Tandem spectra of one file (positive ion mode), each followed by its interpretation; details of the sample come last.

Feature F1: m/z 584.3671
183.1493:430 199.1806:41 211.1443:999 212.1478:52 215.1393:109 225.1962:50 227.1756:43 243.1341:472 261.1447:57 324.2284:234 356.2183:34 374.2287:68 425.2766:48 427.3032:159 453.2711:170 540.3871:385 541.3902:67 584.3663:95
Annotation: Formula: undetermined. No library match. RT = 3.7 min

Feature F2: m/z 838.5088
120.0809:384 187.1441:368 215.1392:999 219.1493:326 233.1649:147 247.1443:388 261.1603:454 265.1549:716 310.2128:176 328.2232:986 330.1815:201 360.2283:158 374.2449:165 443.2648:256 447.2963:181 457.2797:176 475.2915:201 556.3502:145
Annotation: By mass alone: 120.0809 C8H10N+. Formula: undetermined. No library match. RT = 5.8 min

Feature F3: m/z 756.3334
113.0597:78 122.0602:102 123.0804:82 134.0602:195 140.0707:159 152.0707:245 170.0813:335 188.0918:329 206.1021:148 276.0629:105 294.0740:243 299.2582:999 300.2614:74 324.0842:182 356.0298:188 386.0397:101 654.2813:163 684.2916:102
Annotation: By mass alone: 170.0813 C8H12NO3+, 152.0707 C8H10NO2+, 140.0707 C7H10NO2+, 123.0804 C8H11O+, 122.0602 C7H8NO+, 113.0597 C6H9O2+. Formula candidates: C36H51N3NaO13+ (97% of fragment height). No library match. RT = 6.6 min

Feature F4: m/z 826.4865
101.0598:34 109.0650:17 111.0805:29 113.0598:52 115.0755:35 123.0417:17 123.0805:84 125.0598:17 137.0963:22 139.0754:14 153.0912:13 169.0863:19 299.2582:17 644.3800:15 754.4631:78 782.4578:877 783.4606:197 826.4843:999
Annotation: By mass alone: 123.0805 C8H11O+, 113.0598 C6H9O2+. Formula: undetermined. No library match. RT = 6.9 min

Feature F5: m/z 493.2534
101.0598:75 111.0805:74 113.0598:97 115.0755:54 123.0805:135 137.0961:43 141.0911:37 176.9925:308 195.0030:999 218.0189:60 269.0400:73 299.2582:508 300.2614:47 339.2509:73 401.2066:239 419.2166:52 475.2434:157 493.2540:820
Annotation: Probably LPG 15:0, C21H43O9P, as [M+Na]+. Confidence 0.89. RT = 7.3 min.
Peaks: 493.2540 = precursor | 475.2434 = C21H41NaO8P+ | 419.2166 = C18H37NaO7P+ | 401.2066 = C18H35NaO6P+ | 339.2509 = C18H36NaO4+ | 299.2582 = C18H35O3+ | 269.0400 = C6H15NaO8P+ | 195.0030 = C3H9NaO6P+ | 176.9925 = C3H7NaO5P+ | 137.0961 = C9H13O+ | 123.0805 = C8H11O+ | 115.0755 = C6H11O2+ | 113.0598 = C6H9O2+ | 111.0805 = C7H11O+ | 101.0598 = C5H9O2+

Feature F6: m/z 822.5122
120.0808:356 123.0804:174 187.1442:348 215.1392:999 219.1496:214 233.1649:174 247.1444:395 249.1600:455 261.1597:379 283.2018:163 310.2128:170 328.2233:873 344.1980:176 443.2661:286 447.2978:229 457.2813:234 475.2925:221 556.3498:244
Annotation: Likely formula C44H67N7O8 ([M+H]+, ion C44H68N7O8+). Confidence 0.82. RT = 5.9 min.
Peaks: 556.3498 = C30H46N5O5+ | 475.2925 = C25H39N4O5+ | 447.2978 = C24H39N4O4+ | 344.1980 = C19H26N3O3+ | 328.2233 = C16H30N3O4+ | 310.2128 = C16H28N3O3+ | 283.2018 = C15H27N2O3+ | 261.1597 = C15H21N2O2+ | 249.1600 = C14H21N2O2+ | 247.1444 = C14H19N2O2+ | 233.1649 = C14H21N2O+ | 219.1496 = C13H19N2O+ | 215.1392 = C10H19N2O3+ | 187.1442 = C9H19N2O2+ | 123.0804 = C8H11O+ | 120.0808 = C8H10N+

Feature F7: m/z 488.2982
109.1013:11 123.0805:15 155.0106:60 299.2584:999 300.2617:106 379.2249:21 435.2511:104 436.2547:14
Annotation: Probably LPG 15:0, C21H43O9P, as [M+NH4]+. Another ion of the same compound would help confirm this. Confidence 0.87. RT = 7.3 min.
Peaks: 435.2511 = C21H40O7P+ | 299.2584 = C18H35O3+ | 155.0106 = C3H8O5P+

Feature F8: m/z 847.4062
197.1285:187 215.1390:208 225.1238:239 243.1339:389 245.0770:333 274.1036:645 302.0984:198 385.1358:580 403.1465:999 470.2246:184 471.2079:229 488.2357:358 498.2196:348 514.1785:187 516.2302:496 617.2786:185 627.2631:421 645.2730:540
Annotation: Formula: undetermined. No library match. RT = 2.7 min

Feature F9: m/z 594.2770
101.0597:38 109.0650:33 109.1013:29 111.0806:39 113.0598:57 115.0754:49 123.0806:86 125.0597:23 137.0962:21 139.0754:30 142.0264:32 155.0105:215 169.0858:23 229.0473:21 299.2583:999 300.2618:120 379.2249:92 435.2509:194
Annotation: By mass alone: 123.0806 C8H11O+, 113.0598 C6H9O2+. Formula: undetermined. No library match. RT = 6.2 min

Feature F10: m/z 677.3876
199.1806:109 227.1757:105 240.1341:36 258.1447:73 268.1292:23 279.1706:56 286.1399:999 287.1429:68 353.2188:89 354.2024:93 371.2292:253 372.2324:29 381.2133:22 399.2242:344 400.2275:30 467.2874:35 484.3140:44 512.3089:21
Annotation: Formula: undetermined. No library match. RT = 4.2 min

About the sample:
Source: Pseudomonas sp. GM67
Instrument: Q Exactive
Preparation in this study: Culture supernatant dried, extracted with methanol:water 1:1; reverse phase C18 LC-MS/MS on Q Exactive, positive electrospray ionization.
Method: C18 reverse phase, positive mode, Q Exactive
Material: culture supernatant
Strain: Pseudomonas sp. GM67
Extract: methanol-water (1:1)
Medium: R2A
Study: Populus trees 153 microbial isolates
MassIVE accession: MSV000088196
